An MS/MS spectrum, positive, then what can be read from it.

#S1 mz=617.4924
strong (>30%): 133.0857 [C6H13O3+] 89.0594 [C4H9O2+]
medium (5-30%): 418.2630 417.2603 416.2575 178.1159 177.1122 [C8H17O4+] 135.0905 134.0892 91.0638 90.0628 87.0438 [C4H7O2+]
weak (<5%): 415.2555 329.2076 179.1174 [C10H15N2O+] 136.0934
What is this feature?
Best ion formula, uncertain: C30H69N2O10+. This ion alone may not settle the call. Observed at 11.1 min.

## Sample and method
Source: Amycolatopsis japonicum
Acquired on: Orbitrap ID-X
Preparation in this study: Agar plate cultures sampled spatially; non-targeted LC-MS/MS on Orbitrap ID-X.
Setting: agar plate
Dataset: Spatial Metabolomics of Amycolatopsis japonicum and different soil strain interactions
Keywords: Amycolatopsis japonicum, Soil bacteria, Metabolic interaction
